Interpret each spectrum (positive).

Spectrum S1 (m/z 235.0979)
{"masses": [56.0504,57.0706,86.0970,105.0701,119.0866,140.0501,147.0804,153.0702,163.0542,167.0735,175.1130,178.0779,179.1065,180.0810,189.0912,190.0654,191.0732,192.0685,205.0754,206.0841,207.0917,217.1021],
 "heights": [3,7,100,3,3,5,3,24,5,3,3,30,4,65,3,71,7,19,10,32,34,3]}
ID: Likely formula C14H10N4 ([M+H]+, ion C14H11N4+). Elutes at 2.6 min.

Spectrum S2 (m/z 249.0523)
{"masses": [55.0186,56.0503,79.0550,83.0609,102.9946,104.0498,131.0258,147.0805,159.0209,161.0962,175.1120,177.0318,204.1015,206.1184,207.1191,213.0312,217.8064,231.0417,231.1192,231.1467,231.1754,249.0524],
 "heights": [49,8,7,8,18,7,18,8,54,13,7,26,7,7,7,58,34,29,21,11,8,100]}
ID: Best ion formula, uncertain: C9H14O6P+. Elutes at 2.6 min.
Assigned peaks: 55.0186 C3H3O+ (C6H11O5P lost); 79.0550 C6H7+ (C3H7O6P lost); 159.0209 C6H8O3P+ (C3H6O3 lost); 177.0318 C6H10O4P+ (C3H4O2 lost); 213.0312 C9H10O4P+ (2 H2O lost); 231.0417 C9H12O5P+ (H2O lost); 249.0524 precursor
Ranked candidates for C9H15O7P [M+H-H2O]+: 0.30 3-[bis(2-carboxyethyl)phosphoryl]propanoic acid, O=C(O)CCP(=O)(CCC(=O)O)CCC(=O)O; 0.70 none of these

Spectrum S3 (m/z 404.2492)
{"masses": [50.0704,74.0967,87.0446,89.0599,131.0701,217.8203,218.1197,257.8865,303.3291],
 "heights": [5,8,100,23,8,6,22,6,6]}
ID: Likely formula C16H34O10 ([M+NH4]+, ion C16H38NO10+). A better scan would help confirm this. Elutes at 2.5 min.
Assigned peaks: 87.0446 C4H7O2+; 89.0599 C4H9O2+; 131.0701 C6H11O3+

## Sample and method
Source given for the study: environmental samples
MS platform: Q Exactive HF
Study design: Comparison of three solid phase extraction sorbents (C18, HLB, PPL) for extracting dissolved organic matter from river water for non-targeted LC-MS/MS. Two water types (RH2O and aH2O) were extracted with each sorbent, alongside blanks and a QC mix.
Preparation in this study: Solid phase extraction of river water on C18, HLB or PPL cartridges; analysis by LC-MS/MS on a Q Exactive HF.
Material: river water dissolved organic matter
Extract: PPL solid phase extraction
Study: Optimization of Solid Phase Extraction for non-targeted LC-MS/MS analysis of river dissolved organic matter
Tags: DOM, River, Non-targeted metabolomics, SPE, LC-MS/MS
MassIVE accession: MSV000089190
